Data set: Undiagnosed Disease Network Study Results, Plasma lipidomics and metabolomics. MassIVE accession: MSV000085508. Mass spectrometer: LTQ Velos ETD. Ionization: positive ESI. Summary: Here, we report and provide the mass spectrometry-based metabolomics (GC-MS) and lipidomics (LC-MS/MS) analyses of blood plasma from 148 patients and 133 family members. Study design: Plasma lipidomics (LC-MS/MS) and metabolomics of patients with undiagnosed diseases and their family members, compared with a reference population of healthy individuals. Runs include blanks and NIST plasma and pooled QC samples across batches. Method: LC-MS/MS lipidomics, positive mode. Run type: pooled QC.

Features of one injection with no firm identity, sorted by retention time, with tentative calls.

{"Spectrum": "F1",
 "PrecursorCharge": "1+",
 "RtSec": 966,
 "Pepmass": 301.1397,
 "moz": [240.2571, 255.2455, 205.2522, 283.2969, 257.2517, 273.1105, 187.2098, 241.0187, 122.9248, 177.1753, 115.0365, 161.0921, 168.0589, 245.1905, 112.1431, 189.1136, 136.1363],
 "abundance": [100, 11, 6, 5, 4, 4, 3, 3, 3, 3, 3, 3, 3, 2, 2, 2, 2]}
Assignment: Composition C16H22NaO4+; not identified further. Another ion of the same compound would help confirm this. Much of the strong signal is not assigned to this ion.

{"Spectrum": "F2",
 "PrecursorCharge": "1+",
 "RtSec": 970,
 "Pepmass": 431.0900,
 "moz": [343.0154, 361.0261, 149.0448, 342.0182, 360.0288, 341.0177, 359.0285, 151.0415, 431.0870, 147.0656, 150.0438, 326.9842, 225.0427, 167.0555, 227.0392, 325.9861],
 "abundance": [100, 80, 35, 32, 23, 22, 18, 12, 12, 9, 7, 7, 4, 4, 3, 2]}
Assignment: Likely inorganic or metal-containing ion. This scan alone may not settle the call. (p = 0.78)

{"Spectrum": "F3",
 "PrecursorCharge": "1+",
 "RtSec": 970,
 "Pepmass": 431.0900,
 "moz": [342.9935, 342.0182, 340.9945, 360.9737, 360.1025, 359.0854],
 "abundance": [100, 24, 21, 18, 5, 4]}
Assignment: Likely inorganic or metal-containing ion. This scan alone may not settle the call. (p = 0.78)

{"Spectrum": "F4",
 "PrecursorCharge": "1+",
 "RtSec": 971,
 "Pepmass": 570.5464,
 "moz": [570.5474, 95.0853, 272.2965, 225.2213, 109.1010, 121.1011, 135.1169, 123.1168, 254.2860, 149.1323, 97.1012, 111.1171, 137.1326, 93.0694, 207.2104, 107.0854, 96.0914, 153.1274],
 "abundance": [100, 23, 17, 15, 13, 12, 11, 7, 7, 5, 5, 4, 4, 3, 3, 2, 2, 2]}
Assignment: By mass alone: 153.1274 C10H17O+, 149.1323 C11H17+, 137.1326 C10H17+, 135.1169 C10H15+, 123.1168 C9H15+, 121.1011 C9H13+, 111.1171 C8H15+, 109.1010 C8H13+, 107.0854 C8H11+, 97.1012 C7H13+, 95.0853 C7H11+, 93.0694 C7H9+. No formula scored well. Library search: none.

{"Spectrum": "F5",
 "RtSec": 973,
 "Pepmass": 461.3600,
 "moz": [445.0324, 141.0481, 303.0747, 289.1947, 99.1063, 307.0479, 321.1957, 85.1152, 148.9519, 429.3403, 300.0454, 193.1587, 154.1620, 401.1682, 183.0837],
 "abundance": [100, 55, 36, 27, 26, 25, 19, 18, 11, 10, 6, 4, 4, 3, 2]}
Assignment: Ion formula probably C29H49O4+. This scan alone may not settle the call. Much of the strong signal is not assigned to this ion.

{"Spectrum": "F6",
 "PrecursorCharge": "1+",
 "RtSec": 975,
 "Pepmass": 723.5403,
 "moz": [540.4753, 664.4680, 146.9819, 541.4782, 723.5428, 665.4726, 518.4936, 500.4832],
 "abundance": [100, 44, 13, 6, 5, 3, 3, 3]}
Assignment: A weak lead: SM 34:2;O2, C39H77N2O6P, [M+Na]+. (p = 0.54).
Annotated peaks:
m/z 723.5428 precursor
m/z 664.4680 C36H68NNaO6P+ (C3H9N lost)
m/z 146.9819 C2H5NaO4P+

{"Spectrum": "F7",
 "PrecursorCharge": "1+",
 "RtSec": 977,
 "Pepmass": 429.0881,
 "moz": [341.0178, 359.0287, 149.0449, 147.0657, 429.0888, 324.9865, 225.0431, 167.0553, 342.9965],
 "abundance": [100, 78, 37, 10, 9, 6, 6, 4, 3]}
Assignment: Likely siloxane background ion. (p = 0.95)

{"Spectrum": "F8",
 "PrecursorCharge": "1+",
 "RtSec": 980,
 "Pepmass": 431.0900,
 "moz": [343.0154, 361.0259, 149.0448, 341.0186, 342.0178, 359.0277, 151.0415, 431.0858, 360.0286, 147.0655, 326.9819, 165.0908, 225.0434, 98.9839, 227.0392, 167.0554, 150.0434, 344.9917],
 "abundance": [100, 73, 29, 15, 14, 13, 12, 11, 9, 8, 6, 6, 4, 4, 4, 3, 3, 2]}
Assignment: Likely inorganic or metal-containing ion. This scan alone may not settle the call. (p = 0.77)

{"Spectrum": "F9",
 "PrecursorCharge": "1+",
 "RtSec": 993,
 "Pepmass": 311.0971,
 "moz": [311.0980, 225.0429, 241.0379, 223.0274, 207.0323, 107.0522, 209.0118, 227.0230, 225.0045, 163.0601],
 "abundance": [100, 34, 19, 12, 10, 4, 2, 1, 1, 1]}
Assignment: Likely siloxane background ion. (p = 0.95)

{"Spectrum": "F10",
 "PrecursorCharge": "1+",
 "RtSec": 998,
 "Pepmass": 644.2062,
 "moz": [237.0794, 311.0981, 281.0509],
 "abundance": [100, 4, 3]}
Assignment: Ranked ion formulas (unconfirmed): C26H40NNaO14P+ (score 0.23, explains 100%). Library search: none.

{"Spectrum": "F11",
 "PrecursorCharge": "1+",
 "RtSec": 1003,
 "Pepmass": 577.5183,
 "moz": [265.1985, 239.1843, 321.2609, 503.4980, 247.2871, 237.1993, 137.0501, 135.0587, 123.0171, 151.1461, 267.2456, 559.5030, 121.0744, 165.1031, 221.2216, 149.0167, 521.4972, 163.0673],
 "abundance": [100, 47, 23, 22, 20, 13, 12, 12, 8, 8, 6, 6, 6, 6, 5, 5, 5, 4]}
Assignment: Composition C37H69O4+; not identified further. This scan alone may not settle the call. Much of the strong signal is not assigned to this ion.

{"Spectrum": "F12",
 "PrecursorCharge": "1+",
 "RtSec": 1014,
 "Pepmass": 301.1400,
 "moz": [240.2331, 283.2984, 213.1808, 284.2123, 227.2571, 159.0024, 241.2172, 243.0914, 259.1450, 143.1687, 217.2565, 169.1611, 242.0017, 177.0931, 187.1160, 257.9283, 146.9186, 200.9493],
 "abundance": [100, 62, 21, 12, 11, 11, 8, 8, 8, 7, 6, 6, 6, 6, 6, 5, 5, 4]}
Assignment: Composition C16H22NaO4+; not identified further. Another ion of the same compound would help confirm this. Much of the strong signal is not assigned to this ion.

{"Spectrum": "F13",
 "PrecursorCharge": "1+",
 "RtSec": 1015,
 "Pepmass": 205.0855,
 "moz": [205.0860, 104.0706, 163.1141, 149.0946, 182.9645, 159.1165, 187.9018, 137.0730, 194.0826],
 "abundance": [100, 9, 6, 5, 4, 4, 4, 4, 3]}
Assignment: Ion formula probably C12H13O3+. This scan alone may not settle the call.

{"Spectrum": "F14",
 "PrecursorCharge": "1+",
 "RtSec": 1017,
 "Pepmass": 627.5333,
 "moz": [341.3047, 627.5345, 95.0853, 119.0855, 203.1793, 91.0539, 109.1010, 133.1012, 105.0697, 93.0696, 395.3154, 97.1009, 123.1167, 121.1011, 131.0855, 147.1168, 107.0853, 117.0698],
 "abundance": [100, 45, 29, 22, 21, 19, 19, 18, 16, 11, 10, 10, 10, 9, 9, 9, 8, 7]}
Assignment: Ion formula probably C41H71O4+.
Annotated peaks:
m/z 627.5345 precursor
m/z 395.3154 C24H43O4+
m/z 341.3047 C21H41O3+
m/z 203.1793 C15H23+
m/z 147.1168 C11H15+
m/z 133.1012 C10H13+
m/z 131.0855 C10H11+
m/z 123.1167 C9H15+
m/z 121.1011 C9H13+
m/z 119.0855 C9H11+
m/z 117.0698 C9H9+
m/z 109.1010 C8H13+
m/z 107.0853 C8H11+
m/z 105.0697 C8H9+
m/z 97.1009 C7H13+
m/z 95.0853 C7H11+
m/z 93.0696 C7H9+
m/z 91.0539 C7H7+

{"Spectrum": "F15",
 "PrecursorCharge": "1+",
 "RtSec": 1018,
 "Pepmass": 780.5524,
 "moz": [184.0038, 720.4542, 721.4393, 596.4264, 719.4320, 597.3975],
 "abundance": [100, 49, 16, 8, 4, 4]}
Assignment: Ion formula probably C44H79NO8P+. This scan alone may not settle the call.
